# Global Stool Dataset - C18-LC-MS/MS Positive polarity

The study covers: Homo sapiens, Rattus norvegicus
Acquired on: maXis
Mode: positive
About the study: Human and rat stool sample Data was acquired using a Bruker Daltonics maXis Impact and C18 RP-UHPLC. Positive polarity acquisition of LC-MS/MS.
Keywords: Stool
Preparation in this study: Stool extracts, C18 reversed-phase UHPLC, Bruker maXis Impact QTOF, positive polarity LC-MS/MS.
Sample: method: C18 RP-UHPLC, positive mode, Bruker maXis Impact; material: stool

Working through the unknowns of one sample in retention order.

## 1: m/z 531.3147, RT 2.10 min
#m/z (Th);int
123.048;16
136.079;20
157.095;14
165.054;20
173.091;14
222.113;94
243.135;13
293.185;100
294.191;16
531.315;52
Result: [M+H]+ of C28H42N4O6; best candidate, uncertain: Kukoamine A, O=C(CCc1ccc(O)c(O)c1)NCCCNCCCCNCCCNC(=O)CCc1ccc(O)c(O)c1.
Annotated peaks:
- 531.315: C28H43N4O6+ precursor
- 293.185: C16H25N2O3+
- 222.113: C12H16NO3+
- 173.091: C7H13N2O3+
- 165.054: C9H9O3+
- 157.095: C7H13N2O2+
Candidates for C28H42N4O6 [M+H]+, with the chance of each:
- Kukoamine A, O=C(CCc1ccc(O)c(O)c1)NCCCNCCCCNCCCNC(=O)CCc1ccc(O)c(O)c1, p=58%
- Kukoamine B, NCCCN(CCCCNCCCNC(=O)CCc1ccc(O)c(O)c1)C(=O)CCc1ccc(O)c(O)c1, p=4%
- something else, p=38%

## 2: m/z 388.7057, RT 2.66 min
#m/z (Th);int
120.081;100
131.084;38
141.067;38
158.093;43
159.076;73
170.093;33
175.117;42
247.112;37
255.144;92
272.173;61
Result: Not annotated.

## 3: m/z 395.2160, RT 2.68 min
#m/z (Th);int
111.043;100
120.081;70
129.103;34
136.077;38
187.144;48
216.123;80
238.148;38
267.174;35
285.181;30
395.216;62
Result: By mass alone: 120.081 C8H10N+. Formula candidates: C20H31N2O6+ (score 0.12, explains 87%).

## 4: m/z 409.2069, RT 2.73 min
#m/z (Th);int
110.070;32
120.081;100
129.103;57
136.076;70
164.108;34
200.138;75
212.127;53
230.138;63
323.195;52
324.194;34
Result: By mass alone: 120.081 C8H10N+.

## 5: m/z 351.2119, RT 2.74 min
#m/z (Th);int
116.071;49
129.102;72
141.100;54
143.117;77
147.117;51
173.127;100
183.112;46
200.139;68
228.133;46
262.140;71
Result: By mass alone: 147.117 C11H15+, 116.071 C5H10NO2+.

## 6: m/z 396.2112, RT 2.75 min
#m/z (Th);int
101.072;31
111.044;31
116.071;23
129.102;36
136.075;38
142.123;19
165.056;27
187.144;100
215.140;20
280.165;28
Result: Likely formula C19H29N3O6 ([M+H]+, ion C19H30N3O6+). Class: Polypeptides. This scan alone may not settle the call.
Annotated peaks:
- 280.165: C14H22N3O3+ (C5H8O3 lost)
- 187.144: C9H19N2O2+
- 142.123: C8H16NO+
- 136.075: C8H10NO+
- 129.102: C6H13N2O+
- 116.071: C5H10NO2+
- 111.044: C6H7O2+
- 101.072: C4H9N2O+
Candidates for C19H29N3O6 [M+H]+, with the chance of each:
- Thr-Ile-Tyr, CCC(C)C(NC(=O)C(N)C(C)O)C(=O)NC(Cc1ccc(O)cc1)C(=O)O, p=6%
- Thr-Leu-Tyr, CC(C)CC(NC(=O)C(N)C(C)O)C(=O)NC(Cc1ccc(O)cc1)C(=O)O, p=6%
- something else, p=88%

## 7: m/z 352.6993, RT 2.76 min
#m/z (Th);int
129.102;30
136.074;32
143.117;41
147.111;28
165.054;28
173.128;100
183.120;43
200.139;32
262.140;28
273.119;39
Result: By mass alone: 147.111 C6H15N2O2+.

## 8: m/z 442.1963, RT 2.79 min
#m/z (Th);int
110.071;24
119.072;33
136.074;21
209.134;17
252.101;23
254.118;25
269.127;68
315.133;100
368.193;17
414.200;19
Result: Tentative composition C23H28N3O6+. This scan alone may not settle the call.
Annotated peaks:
- 414.200: C22H28N3O5+ (CO lost)
- 315.133: C17H19N2O4+ (C6H9NO2 lost)
- 269.127: C16H17N2O2+ (C7H11NO4 lost)
- 254.118: C16H16NO2+ (C7H12N2O4 lost)
- 252.101: C16H14NO2+ (C7H14N2O4 lost)
- 209.134: C16H17+
- 136.074: C8H10NO+
- 110.071: C5H8N3+

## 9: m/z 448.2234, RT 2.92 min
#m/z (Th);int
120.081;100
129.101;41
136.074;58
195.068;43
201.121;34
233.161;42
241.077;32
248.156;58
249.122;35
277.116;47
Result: No confident match or formula.

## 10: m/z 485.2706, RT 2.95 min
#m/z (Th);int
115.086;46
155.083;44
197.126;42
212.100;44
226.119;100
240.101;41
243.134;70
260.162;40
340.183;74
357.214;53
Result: By mass alone: 115.086 C5H11N2O+.

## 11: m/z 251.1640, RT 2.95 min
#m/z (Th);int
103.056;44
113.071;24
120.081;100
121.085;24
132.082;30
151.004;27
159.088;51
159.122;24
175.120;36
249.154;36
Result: Unassigned.

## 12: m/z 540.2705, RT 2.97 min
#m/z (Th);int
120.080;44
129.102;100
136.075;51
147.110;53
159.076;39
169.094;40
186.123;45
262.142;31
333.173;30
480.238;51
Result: Not annotated.

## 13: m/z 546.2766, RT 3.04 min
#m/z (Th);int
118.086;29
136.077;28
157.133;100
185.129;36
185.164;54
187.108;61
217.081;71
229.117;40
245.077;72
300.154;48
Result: By mass alone: 118.086 C5H12NO2+.

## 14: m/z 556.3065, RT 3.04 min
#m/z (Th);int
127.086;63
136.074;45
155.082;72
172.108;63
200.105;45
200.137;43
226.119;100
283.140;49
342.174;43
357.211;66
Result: No annotation.

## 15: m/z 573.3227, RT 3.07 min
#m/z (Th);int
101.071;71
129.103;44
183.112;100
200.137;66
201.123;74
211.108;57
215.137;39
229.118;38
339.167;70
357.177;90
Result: By mass alone: 129.103 C6H13N2O+, 101.071 C4H9N2O+.

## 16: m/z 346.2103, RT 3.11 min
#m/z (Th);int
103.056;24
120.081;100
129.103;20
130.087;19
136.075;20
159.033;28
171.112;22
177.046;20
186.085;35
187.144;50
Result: By mass alone: 120.081 C8H10N+.

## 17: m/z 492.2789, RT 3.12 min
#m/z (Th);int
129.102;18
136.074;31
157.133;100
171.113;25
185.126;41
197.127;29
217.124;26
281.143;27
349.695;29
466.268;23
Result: No confident match or formula.

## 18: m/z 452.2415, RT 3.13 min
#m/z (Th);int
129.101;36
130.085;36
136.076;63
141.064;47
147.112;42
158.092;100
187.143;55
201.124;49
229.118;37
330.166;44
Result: No annotation.

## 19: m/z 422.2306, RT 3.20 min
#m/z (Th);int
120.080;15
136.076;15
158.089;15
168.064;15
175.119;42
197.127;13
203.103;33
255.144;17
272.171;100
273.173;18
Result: No confident match or formula.

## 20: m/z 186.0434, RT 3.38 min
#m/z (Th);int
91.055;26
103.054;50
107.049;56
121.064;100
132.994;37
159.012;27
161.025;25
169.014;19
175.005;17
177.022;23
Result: Not annotated.

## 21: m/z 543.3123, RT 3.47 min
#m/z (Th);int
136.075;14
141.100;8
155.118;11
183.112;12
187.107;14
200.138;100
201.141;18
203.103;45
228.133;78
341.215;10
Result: Tentative composition C24H43N6O8+. This spectrum alone may not be enough to confirm it.
Annotated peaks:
- 228.133: C10H18N3O3+
- 200.138: C9H18N3O2+
- 187.107: C8H15N2O3+
- 183.112: C9H15N2O2+
- 155.118: C8H15N2O+
- 136.075: C8H10NO+

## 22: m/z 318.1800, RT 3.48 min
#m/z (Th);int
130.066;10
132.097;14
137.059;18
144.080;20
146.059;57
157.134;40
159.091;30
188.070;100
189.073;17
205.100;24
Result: Tentative composition C17H24N3O3+. Class: Carboxylic acids and derivatives.
Annotated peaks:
- 205.100: C16H13+ (CH11N3O3 lost)
- 188.070: C11H10NO2+ (C6H14N2O lost)
- 159.091: C10H11N2+ (C7H13NO3 lost)
- 157.134: C8H17N2O+ (C9H7NO2 lost)
- 146.059: C9H8NO+ (C8H16N2O2 lost)
- 144.080: C10H10N+ (C7H14N2O3 lost)
- 137.059: C8H9O2+ (C9H15N3O lost)
- 130.066: C9H8N+ (C8H16N2O3 lost)
Candidates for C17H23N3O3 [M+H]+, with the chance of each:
- H-ile-trp-oh, CCC(C)C(N)C(=O)NC(Cc1c[nH]c2ccccc12)C(=O)O, p=8%
- 2-(6-aminohexanoylamino)-3-(1H-indol-3-yl)propanoic acid, NCCCCCC(=O)NC(Cc1c[nH]c2ccccc12)C(=O)O (in silico), p=6%
- CN(C)CCCC(=O)NC(Cc1c[nH]c2ccccc12)C(=O)O (in silico), p=3%
- something else, p=83%

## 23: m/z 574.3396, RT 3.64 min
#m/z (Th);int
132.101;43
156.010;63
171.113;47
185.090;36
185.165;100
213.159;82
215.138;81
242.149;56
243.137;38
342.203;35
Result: Likely formula C26H47N5O9 ([M+H]+, ion C26H48N5O9+). This scan alone may not settle the call.
Annotated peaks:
- 342.203: C16H28N3O5+
- 243.137: C16H19O2+
- 242.149: C11H20N3O3+
- 215.138: C10H19N2O3+
- 213.159: C11H21N2O2+
- 185.165: C10H21N2O+
- 185.090: C8H13N2O3+
- 171.113: C8H15N2O2+
- 132.101: C6H14NO2+

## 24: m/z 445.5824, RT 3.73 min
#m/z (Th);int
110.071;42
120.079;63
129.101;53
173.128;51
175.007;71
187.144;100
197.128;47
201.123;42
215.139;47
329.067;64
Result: No annotation.

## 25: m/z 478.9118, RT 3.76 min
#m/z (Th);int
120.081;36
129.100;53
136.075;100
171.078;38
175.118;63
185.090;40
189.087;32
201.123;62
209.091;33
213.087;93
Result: No annotation.

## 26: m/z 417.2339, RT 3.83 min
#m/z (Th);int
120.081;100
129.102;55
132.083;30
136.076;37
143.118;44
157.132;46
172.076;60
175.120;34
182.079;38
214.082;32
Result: By mass alone: 120.081 C8H10N+.

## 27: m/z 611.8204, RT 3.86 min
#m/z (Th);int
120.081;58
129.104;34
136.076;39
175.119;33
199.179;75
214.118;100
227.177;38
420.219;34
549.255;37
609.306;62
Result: By mass alone: 120.081 C8H10N+.

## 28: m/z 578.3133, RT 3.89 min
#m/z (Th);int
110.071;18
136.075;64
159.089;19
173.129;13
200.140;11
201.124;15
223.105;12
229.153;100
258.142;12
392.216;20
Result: Unassigned.

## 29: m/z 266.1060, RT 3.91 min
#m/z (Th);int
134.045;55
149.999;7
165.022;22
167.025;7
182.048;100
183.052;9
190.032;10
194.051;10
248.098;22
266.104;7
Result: Tentative composition C11H16N5OS+.
Annotated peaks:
- 266.104: C11H16N5OS+ precursor
- 248.098: C11H14N5S+ (H2O lost)
- 182.048: C6H8N5S+ (C5H8O lost)
- 165.022: C6H5N4S+ (C5H11NO lost)
- 134.045: C5H4N5+ (C6H12OS lost)
Candidates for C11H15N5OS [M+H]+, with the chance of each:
- CSc1nc(NCC=C(C)CO)c2[nH]cnc2n1, p=31%
- something else, p=69%

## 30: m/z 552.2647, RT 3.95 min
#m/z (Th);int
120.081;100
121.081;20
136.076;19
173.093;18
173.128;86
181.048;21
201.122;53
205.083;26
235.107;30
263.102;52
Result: By mass alone: 120.081 C8H10N+.

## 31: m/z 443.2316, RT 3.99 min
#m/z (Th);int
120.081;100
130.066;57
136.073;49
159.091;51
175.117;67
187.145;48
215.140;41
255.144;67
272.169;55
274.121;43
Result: By mass alone: 120.081 C8H10N+.

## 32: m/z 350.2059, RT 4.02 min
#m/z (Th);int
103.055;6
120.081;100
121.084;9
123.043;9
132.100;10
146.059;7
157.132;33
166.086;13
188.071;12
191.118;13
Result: Likely formula C18H27N3O4 ([M+H]+, ion C18H28N3O4+).
Annotated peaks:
- 191.118: C11H15N2O+ (C7H13NO3 lost)
- 188.071: C11H10NO2+ (C7H18N2O2 lost)
- 166.086: C9H12NO2+ (C9H16N2O2 lost)
- 157.132: C8H17N2O+ (C10H11NO3 lost)
- 146.059: C9H8NO+
- 132.100: C6H14NO2+
- 123.043: C7H7O2+
- 120.081: C8H10N+
- 103.055: C8H7+
Candidates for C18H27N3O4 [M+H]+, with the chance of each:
- Phe-Ala-Ile, CCC(C)C(NC(=O)C(C)NC(=O)C(N)Cc1ccccc1)C(=O)O, p=10%
- Ala-Phe-Leu, CC(C)CC(NC(=O)C(Cc1ccccc1)NC(=O)C(C)N)C(=O)O, p=5%
- something else, p=85%

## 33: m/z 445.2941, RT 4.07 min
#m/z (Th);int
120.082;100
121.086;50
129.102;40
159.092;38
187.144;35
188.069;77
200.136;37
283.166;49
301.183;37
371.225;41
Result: Unknown.

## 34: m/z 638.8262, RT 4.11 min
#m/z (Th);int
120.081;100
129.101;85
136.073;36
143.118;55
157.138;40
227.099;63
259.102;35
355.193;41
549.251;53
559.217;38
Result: By mass alone: 120.081 C8H10N+.
